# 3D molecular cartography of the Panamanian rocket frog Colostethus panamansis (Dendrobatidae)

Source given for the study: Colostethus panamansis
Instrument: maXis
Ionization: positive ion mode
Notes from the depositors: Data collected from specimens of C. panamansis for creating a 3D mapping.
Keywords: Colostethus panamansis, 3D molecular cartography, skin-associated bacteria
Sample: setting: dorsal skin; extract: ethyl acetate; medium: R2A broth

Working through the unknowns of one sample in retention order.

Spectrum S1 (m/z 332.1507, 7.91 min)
105.0223 16
105.0485 21
106.0407 9
125.1064 5
149.0582 100 C9H9O2+
149.0932 9
150.0365 6
150.0626 9
151.0450 4
151.0605 5 C5H11O5+
181.9128 4
188.1170 6
207.0670 5 C11H11O4+
221.0223 5
240.9346 4
269.0401 5
312.1416 5
315.0023 4
-> Ion formula probably C18H22NO5+.

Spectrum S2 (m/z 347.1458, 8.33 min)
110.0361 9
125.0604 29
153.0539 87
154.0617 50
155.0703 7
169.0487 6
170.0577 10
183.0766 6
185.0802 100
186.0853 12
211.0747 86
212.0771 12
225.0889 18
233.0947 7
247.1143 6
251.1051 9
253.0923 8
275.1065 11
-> Unassigned.

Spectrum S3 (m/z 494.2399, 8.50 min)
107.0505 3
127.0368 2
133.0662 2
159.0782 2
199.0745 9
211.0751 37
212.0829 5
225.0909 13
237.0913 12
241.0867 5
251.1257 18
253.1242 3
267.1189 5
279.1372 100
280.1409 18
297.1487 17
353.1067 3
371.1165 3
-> C25H36NO9+; most likely C25H32O9 as [M+NH4]+. No structure assigned.

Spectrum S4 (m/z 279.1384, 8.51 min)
107.0474 12 C7H7O+
117.0819 7
131.0496 9 C9H7O+
133.0639 13 C9H9O+
143.0878 9
158.0176 8
165.0650 11
177.0555 8
183.0802 8 C13H11O+
203.0668 8
211.0753 100 C14H11O2+
212.0791 23
219.0795 14 C16H11O+
220.0903 9
223.0711 11
225.0955 48
237.0922 38 C16H13O2+
279.1396 19 C19H19O2+ (precursor)
-> Ion formula probably C19H19O2+.

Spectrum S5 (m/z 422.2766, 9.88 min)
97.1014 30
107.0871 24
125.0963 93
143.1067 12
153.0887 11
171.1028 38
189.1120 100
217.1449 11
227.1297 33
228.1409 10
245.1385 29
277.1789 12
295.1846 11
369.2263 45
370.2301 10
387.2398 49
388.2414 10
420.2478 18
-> Neutral losses: H2O + NH3 to 387.2398. By mass alone: 107.0871 C8H11+, 97.1014 C7H13+. Candidate ion formulas, none certain: C20H40NO8+ 0.46.

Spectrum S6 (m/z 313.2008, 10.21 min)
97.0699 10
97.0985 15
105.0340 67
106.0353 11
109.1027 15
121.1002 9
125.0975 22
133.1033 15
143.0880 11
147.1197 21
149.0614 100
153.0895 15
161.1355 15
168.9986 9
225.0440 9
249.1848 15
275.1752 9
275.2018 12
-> Neutral losses: CH2O2 + H2O to 249.1848. By mass alone: 109.1027 C8H13+.

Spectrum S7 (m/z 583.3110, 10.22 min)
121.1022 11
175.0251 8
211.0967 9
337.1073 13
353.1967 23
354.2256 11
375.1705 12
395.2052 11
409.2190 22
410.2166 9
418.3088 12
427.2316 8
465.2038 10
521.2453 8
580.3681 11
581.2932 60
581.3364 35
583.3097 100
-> By mass alone: 121.1022 C9H13+.

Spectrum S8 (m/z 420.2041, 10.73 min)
105.0340 13 C7H5O+ benzoyl
149.0597 100 C9H9O2+
150.0618 11
-> Likely 2-[2-[2-(2-benzoyloxyethoxy)ethoxy]ethoxy]ethyl benzoate, O=C(OCCOCCOCCOCCOC(=O)c1ccccc1)c1ccccc1 (C22H26O7, [M+NH4]+). Likely class: Benzene and substituted derivatives.
Candidates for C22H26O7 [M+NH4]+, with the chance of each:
2-[2-[2-(2-benzoyloxyethoxy)ethoxy]ethoxy]ethyl benzoate, O=C(OCCOCCOCCOCCOC(=O)c1ccccc1)c1ccccc1: 0.77
something else: 0.23

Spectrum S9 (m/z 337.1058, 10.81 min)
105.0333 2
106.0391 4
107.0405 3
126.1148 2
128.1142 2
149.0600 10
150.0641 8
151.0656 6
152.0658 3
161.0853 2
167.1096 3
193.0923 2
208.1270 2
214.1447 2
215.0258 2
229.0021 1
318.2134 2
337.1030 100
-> Ion formula probably C18H18NaO5+. This ion alone may not settle the call.

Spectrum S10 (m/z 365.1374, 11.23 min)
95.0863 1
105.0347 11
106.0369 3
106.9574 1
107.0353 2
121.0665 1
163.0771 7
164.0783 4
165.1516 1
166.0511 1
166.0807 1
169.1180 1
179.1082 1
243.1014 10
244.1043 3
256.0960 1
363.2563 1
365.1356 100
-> By mass alone: 95.0863 C7H11+. Candidate ion formulas, none certain: C14H25N2O7S+ 0.10.

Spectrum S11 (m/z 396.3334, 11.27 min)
103.1261 13
105.0349 20 C7H5O+
105.0716 6 C8H9+
117.0908 6 C6H13O2+
119.0859 9 C9H11+
121.0637 7 C8H9O+
125.0968 11 C8H13O+
133.0863 100 C6H13O3+
151.0962 7 C6H15O4+
163.0741 6
164.0801 6
177.1123 21 C8H17O4+
195.1214 22 C8H19O5+
221.1347 7
239.1465 88 C10H23O6+
240.1565 15
361.2632 7
379.2829 8
-> Ion formula probably C20H46NO6+.
Candidates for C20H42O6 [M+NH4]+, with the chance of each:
2-[2-[2-[2-(2-decoxyethoxy)ethoxy]ethoxy]ethoxy]ethanol, CCCCCCCCCCOCCOCCOCCOCCOCCO: 0.38
CC(C)CCCCCCCOCCOCCOCCOCCOCCO: 0.11
something else: 0.51

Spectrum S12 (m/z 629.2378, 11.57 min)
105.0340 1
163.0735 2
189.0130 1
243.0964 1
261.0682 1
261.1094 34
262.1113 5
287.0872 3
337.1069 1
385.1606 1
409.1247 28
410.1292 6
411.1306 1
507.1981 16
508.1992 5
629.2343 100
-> Ion formula probably C34H38NaO10+.

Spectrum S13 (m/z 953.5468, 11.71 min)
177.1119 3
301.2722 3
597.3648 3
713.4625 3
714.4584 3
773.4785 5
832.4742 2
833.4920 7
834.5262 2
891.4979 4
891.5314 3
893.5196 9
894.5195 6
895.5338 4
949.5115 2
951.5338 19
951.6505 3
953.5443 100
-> Neutral losses: C2H4O2 to 893.5196, C6H12O6 to 773.4785.

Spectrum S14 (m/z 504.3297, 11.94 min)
190.1206 4
197.0786 6
208.1363 15
209.1335 4 C16H17+
218.1204 4
236.1293 11 C13H18NO3+
249.1117 6
254.1408 19 C13H20NO4+
330.1697 5 C17H25NNaO4+
332.1820 7 C17H27NNaO4+
388.2443 7 C21H35NNaO4+
390.1918 6 C19H29NNaO6+
392.2055 16 C19H31NNaO6+
442.2931 4
444.3092 23 C25H43NNaO4+
445.3178 10
502.3138 7
504.3297 100 C27H47NNaO6+ (precursor)
-> Ion formula probably C27H47NNaO6+.

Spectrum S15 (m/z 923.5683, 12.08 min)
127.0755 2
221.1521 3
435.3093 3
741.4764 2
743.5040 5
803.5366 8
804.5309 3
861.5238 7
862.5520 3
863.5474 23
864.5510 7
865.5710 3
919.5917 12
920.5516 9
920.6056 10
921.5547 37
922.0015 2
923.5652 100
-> Neutral losses: C2H4O2 to 863.5474, C6H12O6 to 743.5040.
